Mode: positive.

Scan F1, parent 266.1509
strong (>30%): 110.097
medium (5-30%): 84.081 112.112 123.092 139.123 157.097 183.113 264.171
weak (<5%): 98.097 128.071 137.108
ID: Fragments with one fitting formula: 157.097 C7H13N2O2+, 139.123 C8H15N2+, 123.092 C7H11N2+, 112.112 C7H14N+, 110.097 C7H12N+, 84.081 C5H10N+. Commonly read as 84.081 (lysine or pipecolate immonium), though other structures fit. No formula scored well. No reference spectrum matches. Eluted at 6.2 min.

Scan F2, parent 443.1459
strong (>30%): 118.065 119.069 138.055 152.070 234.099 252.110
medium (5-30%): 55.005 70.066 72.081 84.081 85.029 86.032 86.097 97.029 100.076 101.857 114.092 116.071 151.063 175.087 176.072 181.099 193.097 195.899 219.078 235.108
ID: Fragments with one fitting formula: 138.055 C7H8NO2+, 118.065 C8H8N+, 116.071 C5H10NO2+, 114.092 C6H12NO+, 100.076 C5H10NO+, 97.029 C5H5O2+, 86.097 C5H12N+, 85.029 C4H5O2+, 84.081 C5H10N+, 72.081 C4H10N+, 70.066 C4H8N+. Commonly read as 86.097 (leucine or isoleucine immonium), 84.081 (lysine or pipecolate immonium), 70.066 (proline immonium), though other structures fit. No formula scored well. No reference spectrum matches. Eluted at 6.8 min.

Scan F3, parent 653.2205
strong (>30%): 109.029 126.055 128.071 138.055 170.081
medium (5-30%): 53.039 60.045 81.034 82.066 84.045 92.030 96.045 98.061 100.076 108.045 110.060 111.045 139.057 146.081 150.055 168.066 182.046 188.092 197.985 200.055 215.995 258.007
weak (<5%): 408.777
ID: Fragments with one fitting formula: 170.081 C8H12NO3+, 168.066 C8H10NO3+, 146.081 C6H12NO3+, 138.055 C7H8NO2+, 128.071 C6H10NO2+, 126.055 C6H8NO2+, 111.045 C6H7O2+, 110.060 C6H8NO+, 109.029 C6H5O2+, 108.045 C6H6NO+, 100.076 C5H10NO+, 98.061 C5H8NO+, 96.045 C5H6NO+, 84.045 C4H6NO+, 82.066 C5H8N+, 81.034 C5H5O+, 60.045 C2H6NO+, 53.039 C4H5+. Commonly read as 84.045 (glutamate or glutamine fragment), though other structures fit. No formula scored well. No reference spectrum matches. Eluted at 6.2 min.

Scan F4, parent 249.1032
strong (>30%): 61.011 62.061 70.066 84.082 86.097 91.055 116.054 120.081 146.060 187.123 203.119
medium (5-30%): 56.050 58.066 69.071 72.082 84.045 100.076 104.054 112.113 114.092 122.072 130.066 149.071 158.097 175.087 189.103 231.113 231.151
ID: Fragments with one fitting formula: 130.066 C9H8N+, 114.092 C6H12NO+, 112.113 C7H14N+, 100.076 C5H10NO+, 91.055 C7H7+, 86.097 C5H12N+, 84.082 C5H10N+, 84.045 C4H6NO+, 72.082 C4H10N+, 69.071 C5H9+. Commonly read as 91.055 (benzyl or tropylium), 86.097 (leucine or isoleucine immonium), 84.082 (lysine or pipecolate immonium), though other structures fit. No formula scored well. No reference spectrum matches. Eluted at 6.2 min.

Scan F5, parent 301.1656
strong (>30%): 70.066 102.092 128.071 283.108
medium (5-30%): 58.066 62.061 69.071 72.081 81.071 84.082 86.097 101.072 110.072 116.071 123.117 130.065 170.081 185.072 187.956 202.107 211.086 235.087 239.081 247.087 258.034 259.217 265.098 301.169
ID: Fragments with one fitting formula: 130.065 C9H8N+, 128.071 C6H10NO2+, 123.117 C9H15+, 116.071 C5H10NO2+, 110.072 C5H8N3+, 102.092 C5H12NO+, 101.072 C4H9N2O+, 86.097 C5H12N+, 84.082 C5H10N+, 81.071 C6H9+, 72.081 C4H10N+, 70.066 C4H8N+, 69.071 C5H9+, 62.061 C2H8NO+, 58.066 C3H8N+. Commonly read as 86.097 (leucine or isoleucine immonium), 84.082 (lysine or pipecolate immonium), 70.066 (proline immonium), though other structures fit. No formula scored well. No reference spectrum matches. Eluted at 6.7 min.

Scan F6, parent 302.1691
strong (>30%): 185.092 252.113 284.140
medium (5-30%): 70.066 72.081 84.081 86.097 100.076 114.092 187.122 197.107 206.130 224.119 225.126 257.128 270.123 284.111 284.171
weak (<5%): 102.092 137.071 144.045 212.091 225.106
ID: Fragments with one fitting formula: 114.092 C6H12NO+, 100.076 C5H10NO+, 86.097 C5H12N+, 84.081 C5H10N+, 72.081 C4H10N+, 70.066 C4H8N+. Commonly read as 86.097 (leucine or isoleucine immonium), though other structures fit. No formula scored well. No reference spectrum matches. Eluted at 6.3 min.

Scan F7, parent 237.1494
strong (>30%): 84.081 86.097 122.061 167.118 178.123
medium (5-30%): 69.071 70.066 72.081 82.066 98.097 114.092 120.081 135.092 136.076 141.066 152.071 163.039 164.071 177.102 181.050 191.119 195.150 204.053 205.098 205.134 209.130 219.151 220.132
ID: Fragments with one fitting formula: 167.118 C9H15N2O+, 114.092 C6H12NO+, 98.097 C6H12N+, 86.097 C5H12N+, 84.081 C5H10N+, 72.081 C4H10N+, 70.066 C4H8N+, 69.071 C5H9+. Commonly read as 86.097 (leucine or isoleucine immonium), 84.081 (lysine or pipecolate immonium), 70.066 (proline immonium), though other structures fit. No formula scored well. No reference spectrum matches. Eluted at 6.4 min.

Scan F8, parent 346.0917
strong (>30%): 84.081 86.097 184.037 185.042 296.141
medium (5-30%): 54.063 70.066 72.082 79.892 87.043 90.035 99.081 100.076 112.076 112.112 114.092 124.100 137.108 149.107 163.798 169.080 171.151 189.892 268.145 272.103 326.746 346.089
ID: Fragments with one fitting formula: 137.108 C8H13N2+, 114.092 C6H12NO+, 112.112 C7H14N+, 112.076 C6H10NO+, 100.076 C5H10NO+, 99.081 C6H11O+, 90.035 C6H4N+, 86.097 C5H12N+, 84.081 C5H10N+. Commonly read as 86.097 (leucine or isoleucine immonium), 84.081 (lysine or pipecolate immonium), though other structures fit. No formula scored well. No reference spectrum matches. Eluted at 6.4 min.

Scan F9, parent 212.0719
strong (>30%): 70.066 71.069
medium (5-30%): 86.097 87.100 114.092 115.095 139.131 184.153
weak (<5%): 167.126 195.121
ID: Fragments with one fitting formula: 70.066 C4H8N+. Commonly read as 70.066 (proline immonium), though other structures fit. No formula scored well. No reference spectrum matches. Eluted at 6.7 min.

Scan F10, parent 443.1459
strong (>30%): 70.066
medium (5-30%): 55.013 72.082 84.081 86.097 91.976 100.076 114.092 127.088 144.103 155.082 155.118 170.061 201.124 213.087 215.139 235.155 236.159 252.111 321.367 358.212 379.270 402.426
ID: Fragments with one fitting formula: 155.082 C7H11N2O2+, 114.092 C6H12NO+, 100.076 C5H10NO+, 86.097 C5H12N+, 84.081 C5H10N+, 72.082 C4H10N+, 70.066 C4H8N+. Commonly read as 86.097 (leucine or isoleucine immonium), 84.081 (lysine or pipecolate immonium), 70.066 (proline immonium), though other structures fit. No formula scored well. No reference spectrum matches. Eluted at 6.2 min.

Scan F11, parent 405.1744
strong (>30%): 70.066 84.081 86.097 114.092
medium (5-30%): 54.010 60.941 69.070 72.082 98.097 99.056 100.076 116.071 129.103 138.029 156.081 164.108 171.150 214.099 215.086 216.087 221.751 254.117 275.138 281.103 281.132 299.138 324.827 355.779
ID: Fragments with one fitting formula: 171.150 C9H19N2O+, 164.108 C10H14NO+, 156.081 C11H10N+, 129.103 C6H13N2O+, 116.071 C5H10NO2+, 114.092 C6H12NO+, 100.076 C5H10NO+, 99.056 C4H7N2O+, 86.097 C5H12N+, 84.081 C5H10N+, 72.082 C4H10N+, 70.066 C4H8N+, 69.070 C5H9+. Commonly read as 86.097 (leucine or isoleucine immonium), 84.081 (lysine or pipecolate immonium), 70.066 (proline immonium), though other structures fit. No formula scored well. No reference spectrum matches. Eluted at 6.5 min.

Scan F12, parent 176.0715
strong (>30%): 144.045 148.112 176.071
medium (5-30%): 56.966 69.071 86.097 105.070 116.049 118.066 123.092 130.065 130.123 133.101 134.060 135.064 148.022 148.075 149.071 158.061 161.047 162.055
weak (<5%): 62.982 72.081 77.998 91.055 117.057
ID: Precursor loses H2O to 158.061, CH4O to 144.045, C2H2O to 134.060, CH2O2 to 130.065. Fragments with one fitting formula: 130.065 C9H8N+, 118.066 C8H8N+, 116.049 C8H6N+, 105.070 C8H9+, 91.055 C7H7+. Commonly read as 130.065 (indole methylene), though other structures fit. No formula scored well. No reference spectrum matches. Eluted at 6.8 min.

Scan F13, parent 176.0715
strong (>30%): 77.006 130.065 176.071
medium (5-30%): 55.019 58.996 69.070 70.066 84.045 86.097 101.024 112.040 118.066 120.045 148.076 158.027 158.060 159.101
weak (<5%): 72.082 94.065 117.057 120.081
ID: Precursor loses CH2O2 to 130.065. Fragments with one fitting formula: 130.065 C9H8N+, 118.066 C8H8N+, 84.045 C4H6NO+, 70.066 C4H8N+. Commonly read as 130.065 (indole methylene), though other structures fit. No formula scored well. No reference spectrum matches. Eluted at 6.2 min.

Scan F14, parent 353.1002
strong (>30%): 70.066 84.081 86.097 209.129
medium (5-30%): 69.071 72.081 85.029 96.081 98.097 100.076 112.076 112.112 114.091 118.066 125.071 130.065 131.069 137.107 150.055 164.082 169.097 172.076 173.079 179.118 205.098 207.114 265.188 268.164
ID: Fragments with one fitting formula: 137.107 C8H13N2+, 130.065 C9H8N+, 125.071 C6H9N2O+, 118.066 C8H8N+, 114.091 C6H12NO+, 112.112 C7H14N+, 112.076 C6H10NO+, 100.076 C5H10NO+, 98.097 C6H12N+, 96.081 C6H10N+, 86.097 C5H12N+, 85.029 C4H5O2+, 84.081 C5H10N+, 72.081 C4H10N+, 70.066 C4H8N+, 69.071 C5H9+. Commonly read as 130.065 (indole methylene), 86.097 (leucine or isoleucine immonium), 84.081 (lysine or pipecolate immonium), though other structures fit. No formula scored well. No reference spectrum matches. Eluted at 6.5 min.

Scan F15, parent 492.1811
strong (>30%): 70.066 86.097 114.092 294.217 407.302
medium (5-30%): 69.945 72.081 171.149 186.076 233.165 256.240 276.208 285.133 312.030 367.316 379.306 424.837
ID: Fragments with one fitting formula: 114.092 C6H12NO+, 86.097 C5H12N+, 72.081 C4H10N+, 70.066 C4H8N+. Commonly read as 86.097 (leucine or isoleucine immonium), 70.066 (proline immonium), though other structures fit. No formula scored well. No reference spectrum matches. Eluted at 6.4 min.

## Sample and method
Organism or sample type: Caenorhabditis elegans
MS platform: Q Exactive HF
Genotype: wild type (N2)
Method: MS2 acquisition: prm
Material: spent medium (exo-metabolome)
Data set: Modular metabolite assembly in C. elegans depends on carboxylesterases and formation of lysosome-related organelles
